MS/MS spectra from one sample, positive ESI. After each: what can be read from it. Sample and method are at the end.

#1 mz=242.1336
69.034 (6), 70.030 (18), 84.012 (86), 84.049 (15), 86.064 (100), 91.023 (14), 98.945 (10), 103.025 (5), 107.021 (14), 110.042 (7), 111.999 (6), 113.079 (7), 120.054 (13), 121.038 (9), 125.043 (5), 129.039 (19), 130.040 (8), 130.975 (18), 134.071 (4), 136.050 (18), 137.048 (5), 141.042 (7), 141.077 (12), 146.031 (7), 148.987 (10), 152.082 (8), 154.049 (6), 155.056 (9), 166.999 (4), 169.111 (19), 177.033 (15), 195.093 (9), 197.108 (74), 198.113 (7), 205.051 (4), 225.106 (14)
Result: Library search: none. No confident formula. Precursor loses NH3 to 225.106. Small ions: 152.082 C7H10N3O+, 69.034 C4H5O+. RT 1.2 min.

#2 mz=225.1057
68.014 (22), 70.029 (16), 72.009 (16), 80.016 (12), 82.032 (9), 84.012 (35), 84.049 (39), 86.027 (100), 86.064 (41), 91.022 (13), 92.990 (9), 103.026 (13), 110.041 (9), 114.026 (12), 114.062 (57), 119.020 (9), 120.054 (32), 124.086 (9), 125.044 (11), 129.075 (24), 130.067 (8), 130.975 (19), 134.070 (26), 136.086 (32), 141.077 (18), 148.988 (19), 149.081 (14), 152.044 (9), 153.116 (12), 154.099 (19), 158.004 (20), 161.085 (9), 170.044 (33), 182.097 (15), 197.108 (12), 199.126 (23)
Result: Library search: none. No confident formula. Small ions: 141.077 C5H9N4O+, 70.029 C3H4NO+. RT 1.3 min.

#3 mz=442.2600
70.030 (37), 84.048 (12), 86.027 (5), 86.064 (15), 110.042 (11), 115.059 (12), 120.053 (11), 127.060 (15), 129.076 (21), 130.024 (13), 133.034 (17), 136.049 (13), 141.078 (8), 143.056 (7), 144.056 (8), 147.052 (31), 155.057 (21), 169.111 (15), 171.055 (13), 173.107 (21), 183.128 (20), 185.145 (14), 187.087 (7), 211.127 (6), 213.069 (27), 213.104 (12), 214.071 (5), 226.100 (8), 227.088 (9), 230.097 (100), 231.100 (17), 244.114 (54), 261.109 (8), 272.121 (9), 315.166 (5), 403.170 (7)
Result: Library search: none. No confident formula. Small ions: 144.056 C8H6N3+. RT 1.3 min.

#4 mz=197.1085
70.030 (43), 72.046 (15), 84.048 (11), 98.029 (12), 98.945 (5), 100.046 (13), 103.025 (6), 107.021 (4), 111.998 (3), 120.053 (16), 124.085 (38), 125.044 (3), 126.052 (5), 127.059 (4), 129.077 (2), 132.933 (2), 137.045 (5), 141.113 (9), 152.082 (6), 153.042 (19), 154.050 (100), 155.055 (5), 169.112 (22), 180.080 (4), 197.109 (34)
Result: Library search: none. No confident formula. RT 1.4 min.

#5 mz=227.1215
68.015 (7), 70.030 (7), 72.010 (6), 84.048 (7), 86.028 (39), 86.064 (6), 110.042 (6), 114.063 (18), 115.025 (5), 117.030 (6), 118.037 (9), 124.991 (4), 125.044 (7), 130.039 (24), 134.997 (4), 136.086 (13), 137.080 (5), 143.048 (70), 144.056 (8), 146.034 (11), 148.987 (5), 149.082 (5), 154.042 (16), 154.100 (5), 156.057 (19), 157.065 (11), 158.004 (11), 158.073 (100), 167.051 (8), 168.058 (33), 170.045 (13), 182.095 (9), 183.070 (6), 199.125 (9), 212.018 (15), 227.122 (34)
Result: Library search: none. No confident formula. RT 1.4 min.

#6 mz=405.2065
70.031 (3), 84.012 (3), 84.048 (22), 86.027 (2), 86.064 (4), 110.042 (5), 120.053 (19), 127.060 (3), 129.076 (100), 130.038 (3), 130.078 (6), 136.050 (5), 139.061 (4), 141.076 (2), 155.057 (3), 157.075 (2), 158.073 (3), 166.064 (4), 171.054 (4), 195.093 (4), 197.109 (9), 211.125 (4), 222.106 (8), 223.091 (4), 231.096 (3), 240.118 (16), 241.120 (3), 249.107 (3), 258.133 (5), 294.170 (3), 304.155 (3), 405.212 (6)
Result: Probably not a sample metabolite as such: magnesium adduct ion, MgC14H34N2O8Na+. RT 1.6 min.

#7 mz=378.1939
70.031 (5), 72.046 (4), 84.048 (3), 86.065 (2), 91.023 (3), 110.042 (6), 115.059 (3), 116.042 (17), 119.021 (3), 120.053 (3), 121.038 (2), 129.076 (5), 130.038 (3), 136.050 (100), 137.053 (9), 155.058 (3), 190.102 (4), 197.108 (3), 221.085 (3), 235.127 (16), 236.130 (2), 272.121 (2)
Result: Probably not a sample metabolite as such: magnesium adduct ion, MgC11H31N4O7Na+. RT 1.6 min.

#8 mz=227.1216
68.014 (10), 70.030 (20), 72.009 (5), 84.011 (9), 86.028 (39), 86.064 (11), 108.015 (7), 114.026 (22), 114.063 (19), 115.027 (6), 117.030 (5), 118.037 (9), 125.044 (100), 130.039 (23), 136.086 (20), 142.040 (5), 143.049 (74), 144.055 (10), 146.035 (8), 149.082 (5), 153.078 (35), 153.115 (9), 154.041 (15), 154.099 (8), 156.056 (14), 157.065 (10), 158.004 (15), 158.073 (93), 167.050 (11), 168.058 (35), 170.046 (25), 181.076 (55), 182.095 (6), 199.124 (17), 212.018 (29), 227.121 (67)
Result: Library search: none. No confident formula. RT 1.8 min.

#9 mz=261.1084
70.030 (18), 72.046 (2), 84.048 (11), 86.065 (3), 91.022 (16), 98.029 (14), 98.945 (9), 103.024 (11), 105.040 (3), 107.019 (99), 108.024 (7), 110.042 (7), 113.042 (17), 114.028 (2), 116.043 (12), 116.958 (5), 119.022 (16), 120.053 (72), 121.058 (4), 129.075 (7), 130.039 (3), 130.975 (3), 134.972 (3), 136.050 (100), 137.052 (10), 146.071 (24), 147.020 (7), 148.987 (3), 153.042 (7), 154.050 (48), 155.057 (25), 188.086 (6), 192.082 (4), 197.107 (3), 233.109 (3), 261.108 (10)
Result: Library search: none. No confident formula. Small ions: 154.050 C7H8NO3+, 146.071 C8H8N3+. RT 1.8 min.

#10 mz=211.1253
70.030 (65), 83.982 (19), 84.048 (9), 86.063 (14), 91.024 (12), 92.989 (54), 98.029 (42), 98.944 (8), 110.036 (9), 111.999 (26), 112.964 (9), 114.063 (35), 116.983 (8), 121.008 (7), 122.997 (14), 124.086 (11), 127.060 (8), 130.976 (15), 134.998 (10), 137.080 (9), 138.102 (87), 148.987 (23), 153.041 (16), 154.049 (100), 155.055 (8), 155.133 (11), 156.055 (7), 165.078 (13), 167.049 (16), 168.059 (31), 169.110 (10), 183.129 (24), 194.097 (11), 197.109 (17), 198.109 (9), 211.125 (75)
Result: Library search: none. No confident formula. Precursor loses CO to 183.129. RT 1.9 min.

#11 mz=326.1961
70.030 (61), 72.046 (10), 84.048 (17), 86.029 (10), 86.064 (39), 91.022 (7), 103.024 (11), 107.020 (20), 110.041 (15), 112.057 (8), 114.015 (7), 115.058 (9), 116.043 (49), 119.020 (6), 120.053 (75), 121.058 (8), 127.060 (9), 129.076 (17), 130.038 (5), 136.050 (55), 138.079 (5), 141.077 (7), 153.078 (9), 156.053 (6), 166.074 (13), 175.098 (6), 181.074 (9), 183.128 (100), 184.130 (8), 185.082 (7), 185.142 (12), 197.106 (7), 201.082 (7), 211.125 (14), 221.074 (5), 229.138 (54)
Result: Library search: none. No confident formula. Small ions: 141.077 C5H9N4O+. RT 1.9 min.

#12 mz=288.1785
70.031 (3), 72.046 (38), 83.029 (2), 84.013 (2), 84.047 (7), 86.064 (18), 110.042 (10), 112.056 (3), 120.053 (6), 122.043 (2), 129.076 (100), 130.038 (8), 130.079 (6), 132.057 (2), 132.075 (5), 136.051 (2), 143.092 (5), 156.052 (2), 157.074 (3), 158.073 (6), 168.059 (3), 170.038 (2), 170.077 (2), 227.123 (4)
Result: Probably not a sample metabolite as such: magnesium adduct ion, MgC13H28O5+. RT 2.0 min.

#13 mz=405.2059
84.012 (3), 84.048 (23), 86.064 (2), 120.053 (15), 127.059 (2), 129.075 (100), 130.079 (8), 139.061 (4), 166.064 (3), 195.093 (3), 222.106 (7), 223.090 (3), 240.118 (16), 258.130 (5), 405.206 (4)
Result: Probably not a sample metabolite as such: magnesium adduct ion, MgC14H34N2O8Na+. RT 2.0 min.

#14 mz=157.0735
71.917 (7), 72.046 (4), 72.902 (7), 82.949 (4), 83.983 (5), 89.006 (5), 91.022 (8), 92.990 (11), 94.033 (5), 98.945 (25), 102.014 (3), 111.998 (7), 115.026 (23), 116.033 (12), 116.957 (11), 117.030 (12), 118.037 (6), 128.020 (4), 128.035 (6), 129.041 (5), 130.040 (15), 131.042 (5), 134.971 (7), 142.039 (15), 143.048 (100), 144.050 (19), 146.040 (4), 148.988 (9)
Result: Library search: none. No confident formula. Precursor loses C3H6 to 115.026. RT 2.2 min.

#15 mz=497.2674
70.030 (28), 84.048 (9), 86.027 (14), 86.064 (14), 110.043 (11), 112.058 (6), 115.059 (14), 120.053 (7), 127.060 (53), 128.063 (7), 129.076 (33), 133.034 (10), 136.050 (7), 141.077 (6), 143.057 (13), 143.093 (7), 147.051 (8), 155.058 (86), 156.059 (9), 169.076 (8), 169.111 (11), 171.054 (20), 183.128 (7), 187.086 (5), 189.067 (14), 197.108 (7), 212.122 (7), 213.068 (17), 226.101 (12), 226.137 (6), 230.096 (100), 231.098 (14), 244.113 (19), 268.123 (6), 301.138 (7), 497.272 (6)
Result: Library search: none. No confident formula. Small ions: 143.093 C5H11N4O+, 141.077 C5H9N4O+. RT 2.2 min.

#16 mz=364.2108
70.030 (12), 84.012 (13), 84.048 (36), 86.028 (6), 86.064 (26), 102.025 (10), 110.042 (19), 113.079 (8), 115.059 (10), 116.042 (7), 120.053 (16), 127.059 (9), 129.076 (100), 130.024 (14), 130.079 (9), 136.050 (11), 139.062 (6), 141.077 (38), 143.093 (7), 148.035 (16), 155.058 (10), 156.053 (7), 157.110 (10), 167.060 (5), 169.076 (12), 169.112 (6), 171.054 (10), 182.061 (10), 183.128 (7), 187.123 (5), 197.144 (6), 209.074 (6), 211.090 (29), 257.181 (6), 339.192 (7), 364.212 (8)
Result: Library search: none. No confident formula. Small ions: 143.093 C5H11N4O+, 141.077 C5H9N4O+, 139.062 C5H7N4O+. RT 2.3 min.

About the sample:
Organism or sample type: Staphylococcus sp.
Mass spectrometer: impact HD
Material: culture extract of skin isolate
Extract: SPE HLB, 100% MeOH elution
Setting: human skin isolate
Medium: TSB
Dataset: Human Skin Microbiome Isolates
